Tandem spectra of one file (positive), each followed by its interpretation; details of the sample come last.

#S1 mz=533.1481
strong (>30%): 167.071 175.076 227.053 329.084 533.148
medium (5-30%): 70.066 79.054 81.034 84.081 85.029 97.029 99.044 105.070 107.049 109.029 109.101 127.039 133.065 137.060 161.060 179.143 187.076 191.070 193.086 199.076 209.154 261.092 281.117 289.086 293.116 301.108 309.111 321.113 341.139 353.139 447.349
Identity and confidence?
Ion C20H30NaO15+, likely [M+Na]+ of C20H30O15; structure open. Likely class: Carboxylic acids and derivatives. This scan alone may not settle the call. Retention 493 s.
Structure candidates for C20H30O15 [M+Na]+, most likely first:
  CC(=O)OCC1OC(OC2(COC(C)=O)OC(CO)C(O)C2O)C(OC(C)=O)C(O)C1OC(C)=O (9%)
  CC(=O)OCC1OC(OC2(COC(C)=O)OC(CO)C(O)C2O)C(OC(C)=O)C(OC(C)=O)C1O (9%)
  none of these (82%)

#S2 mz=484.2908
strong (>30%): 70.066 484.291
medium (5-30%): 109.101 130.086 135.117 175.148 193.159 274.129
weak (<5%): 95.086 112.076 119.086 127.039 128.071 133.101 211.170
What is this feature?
Tentative composition C25H42NO8+. Retention 493 s.

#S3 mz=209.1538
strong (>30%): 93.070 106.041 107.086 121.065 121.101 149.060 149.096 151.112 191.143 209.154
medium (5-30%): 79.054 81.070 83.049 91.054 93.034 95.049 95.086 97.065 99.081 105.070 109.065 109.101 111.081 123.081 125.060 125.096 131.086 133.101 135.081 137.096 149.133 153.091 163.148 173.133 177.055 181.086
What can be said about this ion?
Neutral losses: H2O to 191.143, 2 H2O to 173.133, C4H8 to 153.091, C2H4O2 to 149.133. Ion C13H21O2+, likely [M+H]+ of C13H20O2; structure open. Retention 499 s.

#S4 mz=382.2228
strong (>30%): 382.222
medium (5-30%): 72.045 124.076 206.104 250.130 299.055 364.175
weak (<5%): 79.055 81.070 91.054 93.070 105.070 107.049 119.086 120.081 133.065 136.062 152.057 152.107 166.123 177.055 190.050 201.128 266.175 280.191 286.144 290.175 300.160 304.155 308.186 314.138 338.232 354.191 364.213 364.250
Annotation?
Peaks explained: 290.175 C17H24NO3+, 250.130 C10H20NO6+, 124.076 C7H10NO+, 72.045 C3H6NO+. Tentative composition C20H32NO6+. Retention 502 s.

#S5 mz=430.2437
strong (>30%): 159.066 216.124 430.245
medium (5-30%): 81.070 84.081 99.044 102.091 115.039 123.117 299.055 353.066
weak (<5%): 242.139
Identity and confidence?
Likely COC(=O)CCC(=O)OCCN1C(C)(C)CC(OC(=O)CCC(=O)OC)CC1(C)C (C21H35NO8, [M+H]+). Likely class: Carboxylic acids and derivatives. Retention 495 s.
Structure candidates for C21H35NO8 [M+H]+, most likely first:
  COC(=O)CCC(=O)OCCN1C(C)(C)CC(OC(=O)CCC(=O)OC)CC1(C)C (76%)
  none of these (24%)

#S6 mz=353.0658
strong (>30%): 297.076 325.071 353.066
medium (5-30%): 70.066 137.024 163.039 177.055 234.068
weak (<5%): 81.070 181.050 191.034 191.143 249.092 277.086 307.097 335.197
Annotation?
Neutral losses: CO to 325.071. Fragments: 325.071 C18H13O6+, 297.076 C17H13O5+, 137.024 C7H5O3+. Tentative composition C19H13O7+. Possibly formed in the source. Retention 501 s.

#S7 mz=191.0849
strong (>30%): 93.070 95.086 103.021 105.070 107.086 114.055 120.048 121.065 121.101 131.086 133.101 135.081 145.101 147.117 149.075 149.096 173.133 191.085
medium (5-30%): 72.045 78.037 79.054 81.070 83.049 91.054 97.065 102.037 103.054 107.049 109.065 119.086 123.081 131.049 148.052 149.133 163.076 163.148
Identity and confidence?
Neutral losses: C2H2O to 149.075. The ion is C7H15N2O2S+. This scan alone may not settle the call. Retention 499 s.

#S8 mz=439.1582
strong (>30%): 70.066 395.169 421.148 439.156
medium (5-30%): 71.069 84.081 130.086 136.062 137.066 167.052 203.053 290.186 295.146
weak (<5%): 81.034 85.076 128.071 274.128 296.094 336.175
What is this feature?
Neutral losses: H2O to 421.148, CO2 to 395.169. Low-mass fragments fit 136.062 C5H6N5+, 130.086 C6H12NO2+, 70.066 C4H8N+. Ranked ion formulas (unconfirmed): C17H23N6O8+ 0.13. Retention 495 s.

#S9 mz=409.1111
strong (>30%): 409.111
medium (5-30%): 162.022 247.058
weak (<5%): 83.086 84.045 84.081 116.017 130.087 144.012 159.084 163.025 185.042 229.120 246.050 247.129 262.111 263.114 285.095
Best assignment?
Neutral losses: C6H10O5 to 247.058. Low-mass fragments fit 84.081 C5H10N+, 84.045 C4H6NO+, 83.086 C6H11+. Retention 497 s.

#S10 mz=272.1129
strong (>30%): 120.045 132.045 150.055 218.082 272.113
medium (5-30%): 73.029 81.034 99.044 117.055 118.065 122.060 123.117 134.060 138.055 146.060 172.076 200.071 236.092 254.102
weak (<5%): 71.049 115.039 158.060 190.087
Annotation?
Neutral losses: H2O to 254.102, 2 H2O to 236.092, 3 H2O to 218.082. Likely O=C(O)c1ccccc1NCC(O)C(O)C(O)CO (C12H17NO6, [M+H]+). Retention 497 s.
Structure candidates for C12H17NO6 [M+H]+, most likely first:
  O=C(O)c1ccccc1NCC(O)C(O)C(O)CO (70%)
  none of these (30%)

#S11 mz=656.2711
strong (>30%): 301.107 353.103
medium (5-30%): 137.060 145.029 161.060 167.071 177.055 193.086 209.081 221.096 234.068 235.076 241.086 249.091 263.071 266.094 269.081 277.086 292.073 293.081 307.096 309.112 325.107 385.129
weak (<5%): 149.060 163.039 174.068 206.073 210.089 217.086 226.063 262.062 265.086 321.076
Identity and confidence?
Assigned ions: 353.103 C20H17O6+, 301.107 C17H17O5+, 277.086 C18H13O3+, 269.081 C16H13O4+, 249.091 C17H13O2+, 241.086 C15H13O3+. Ion C34H42NO12+, likely [M+NH4]+ of C34H38O12; structure open. Retention 502 s.

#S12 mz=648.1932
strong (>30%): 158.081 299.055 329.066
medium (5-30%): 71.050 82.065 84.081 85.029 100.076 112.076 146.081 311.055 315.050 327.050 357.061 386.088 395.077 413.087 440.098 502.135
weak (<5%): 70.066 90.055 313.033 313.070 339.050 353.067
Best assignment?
Low-mass fragments fit 158.081 C7H12NO3+, 112.076 C6H10NO+, 100.076 C5H10NO+. Ranked ion formulas (unconfirmed): C30H34NO15+ 0.79. Retention 507 s.

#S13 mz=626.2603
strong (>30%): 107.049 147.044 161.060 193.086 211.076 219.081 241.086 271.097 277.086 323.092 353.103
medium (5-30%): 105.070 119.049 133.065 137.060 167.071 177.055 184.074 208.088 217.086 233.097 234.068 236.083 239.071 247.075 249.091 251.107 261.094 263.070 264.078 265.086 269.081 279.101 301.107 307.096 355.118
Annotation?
Ranked ion formulas (unconfirmed): C33H40NO11+ 0.52. If C33H40NO11+: assigned ions: 353.103 C20H17O6+, 323.092 C19H15O5+, 271.097 C16H15O4+, 193.086 C11H13O3+, 161.060 C10H9O2+, 147.044 C9H7O2+. Retention 503 s.

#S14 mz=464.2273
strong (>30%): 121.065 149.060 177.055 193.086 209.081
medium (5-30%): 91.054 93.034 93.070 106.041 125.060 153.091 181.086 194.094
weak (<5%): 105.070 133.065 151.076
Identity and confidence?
[M+NH4]+ of C24H30O8; a weak lead is COc1ccc(C(OC(C)=O)C(C)Oc2c(OC)cc(C=CCO)cc2OC)cc1OC or something close to it. Retention 500 s.
Structure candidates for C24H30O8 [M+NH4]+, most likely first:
  COc1ccc(C(OC(C)=O)C(C)Oc2c(OC)cc(C=CCO)cc2OC)cc1OC (14%)
  none of these (86%)

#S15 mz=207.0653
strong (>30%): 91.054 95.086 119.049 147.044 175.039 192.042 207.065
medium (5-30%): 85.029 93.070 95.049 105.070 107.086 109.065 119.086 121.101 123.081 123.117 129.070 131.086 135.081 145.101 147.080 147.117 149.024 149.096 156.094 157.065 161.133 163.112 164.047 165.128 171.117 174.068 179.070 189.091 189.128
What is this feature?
Neutral losses: CO to 179.070, CH4O to 175.039, C2H4O2 to 147.044. Likely Sinapic acid, COc1cc(C=CC(=O)O)cc(OC)c1O (C11H12O5, [M+H-H2O]+). This scan alone may not settle the call. Retention 496 s.
Structure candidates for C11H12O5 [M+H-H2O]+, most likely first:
  Sinapic acid, COc1cc(C=CC(=O)O)cc(OC)c1O (73%)
  none of these (27%)

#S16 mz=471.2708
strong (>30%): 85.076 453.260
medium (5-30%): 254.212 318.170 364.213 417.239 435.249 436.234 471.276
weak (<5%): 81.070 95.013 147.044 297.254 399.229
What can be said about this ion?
Neutral losses: H2O to 453.260, H2O + NH3 to 436.234, 2 H2O to 435.249, 3 H2O to 417.239. Tentative composition C23H39N2O8+. Retention 505 s.

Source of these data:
Organism listed for the study: Solanum lycopersicum
Acquired on: Q Exactive
Method: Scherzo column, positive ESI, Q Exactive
Extract: methanol-water (1:1)
Material: soil
Project: Tomato Endophyte Positive Mode
Tags: Tomato, Endophyte
MassIVE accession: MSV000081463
